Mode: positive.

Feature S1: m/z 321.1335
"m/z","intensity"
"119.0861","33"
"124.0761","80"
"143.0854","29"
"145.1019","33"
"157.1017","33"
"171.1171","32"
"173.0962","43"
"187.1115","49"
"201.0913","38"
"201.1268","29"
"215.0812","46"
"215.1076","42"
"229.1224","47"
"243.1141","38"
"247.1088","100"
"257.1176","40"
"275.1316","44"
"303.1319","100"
Precursor loses CH2O2 + H2O to 257.1176, C6H8O6 to 145.1019. Low-mass fragments fit 171.1171 C13H15+, 157.1017 C12H13+, 145.1019 C11H13+, 124.0761 C7H10NO+, 119.0861 C9H11+. It comes off at 4.0 min.

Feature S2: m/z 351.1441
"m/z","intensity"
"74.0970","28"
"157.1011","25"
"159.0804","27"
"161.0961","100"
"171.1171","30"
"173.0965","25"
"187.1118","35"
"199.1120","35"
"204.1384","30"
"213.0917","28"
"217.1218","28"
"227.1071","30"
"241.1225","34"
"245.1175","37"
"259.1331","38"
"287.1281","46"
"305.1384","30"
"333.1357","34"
Precursor loses H2O to 333.1357, CH2O2 + H2O to 287.1281. Low-mass fragments fit 171.1171 C13H15+, 74.0970 C4H12N+. It comes off at 4.1 min.

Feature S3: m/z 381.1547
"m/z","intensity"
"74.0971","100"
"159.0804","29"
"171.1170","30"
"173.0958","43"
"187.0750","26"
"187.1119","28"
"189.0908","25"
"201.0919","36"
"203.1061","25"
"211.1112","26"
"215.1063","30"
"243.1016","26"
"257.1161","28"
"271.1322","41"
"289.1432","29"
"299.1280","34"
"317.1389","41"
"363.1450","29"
C19H25O8+; most likely C19H24O8 as [M+H]+. No structure assigned. It comes off at 4.0 min.
Fragment ions: 363.1450 = C19H23O7+ | 317.1389 = C18H21O5+ | 299.1280 = C18H19O4+ | 243.1016 = C15H15O3+ | 201.0919 = C13H13O2+ | 189.0908 = C12H13O2+ | 187.1119 = C13H15O+ | 173.0958 = C12H13O+ | 171.1170 = C13H15+ | 159.0804 = C11H11O+

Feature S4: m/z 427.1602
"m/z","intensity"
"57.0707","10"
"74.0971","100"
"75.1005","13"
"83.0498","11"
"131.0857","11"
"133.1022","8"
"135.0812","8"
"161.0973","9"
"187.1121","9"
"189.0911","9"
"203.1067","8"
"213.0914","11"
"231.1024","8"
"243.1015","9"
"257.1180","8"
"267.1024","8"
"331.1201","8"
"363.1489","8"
Tentative composition C20H27O10+. Much of the strong signal is not assigned to this ion. It comes off at 4.1 min.

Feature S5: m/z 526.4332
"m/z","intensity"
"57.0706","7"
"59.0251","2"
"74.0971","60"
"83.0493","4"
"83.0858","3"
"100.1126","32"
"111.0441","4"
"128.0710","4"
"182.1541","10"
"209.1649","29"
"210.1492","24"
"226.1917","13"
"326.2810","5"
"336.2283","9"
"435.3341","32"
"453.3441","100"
Low-mass fragments fit 100.1126 C6H14N+, 74.0971 C4H12N+. It comes off at 4.1 min.

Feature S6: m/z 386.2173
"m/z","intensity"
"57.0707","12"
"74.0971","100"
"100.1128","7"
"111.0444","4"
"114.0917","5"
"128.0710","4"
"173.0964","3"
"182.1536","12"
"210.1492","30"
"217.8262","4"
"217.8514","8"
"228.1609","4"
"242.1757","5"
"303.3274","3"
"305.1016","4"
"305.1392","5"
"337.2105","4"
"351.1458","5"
Tentative composition C19H32NO7+. This ion alone may not settle the call. It comes off at 4.1 min.
Fragment ions: 305.1392 = C17H21O5+ | 242.1757 = C13H24NO3+ | 228.1609 = C12H22NO3+ | 210.1492 = C12H20NO2+ | 128.0710 = C6H10NO2+ | 114.0917 = C6H12NO+ | 100.1128 = C6H14N+ | 74.0971 = C4H12N+ | 57.0707 = C4H9+

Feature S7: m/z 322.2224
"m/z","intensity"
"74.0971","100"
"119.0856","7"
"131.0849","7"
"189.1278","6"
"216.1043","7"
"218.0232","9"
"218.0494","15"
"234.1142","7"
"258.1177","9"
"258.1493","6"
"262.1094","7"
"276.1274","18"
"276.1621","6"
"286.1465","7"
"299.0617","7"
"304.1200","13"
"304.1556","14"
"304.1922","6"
Low-mass fragments fit 119.0856 C9H11+, 74.0971 C4H12N+. It comes off at 4.0 min.

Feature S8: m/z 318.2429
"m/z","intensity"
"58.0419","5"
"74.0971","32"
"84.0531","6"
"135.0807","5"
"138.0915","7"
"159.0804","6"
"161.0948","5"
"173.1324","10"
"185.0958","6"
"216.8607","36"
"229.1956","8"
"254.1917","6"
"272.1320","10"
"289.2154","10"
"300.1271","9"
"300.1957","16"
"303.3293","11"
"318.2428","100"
C20H32NO2+; most likely C20H31NO2 as [M+H]+. No structure assigned. It comes off at 4.0 min.

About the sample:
Source given for the study: environmental samples
Acquired on: Q Exactive HF
Preparation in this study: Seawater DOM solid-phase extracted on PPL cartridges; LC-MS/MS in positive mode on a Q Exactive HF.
Method: LC-MS/MS positive mode, Q Exactive HF
Material: seawater dissolved organic matter
Extract: PPL solid-phase extraction
Setting: ocean cast 43
Title: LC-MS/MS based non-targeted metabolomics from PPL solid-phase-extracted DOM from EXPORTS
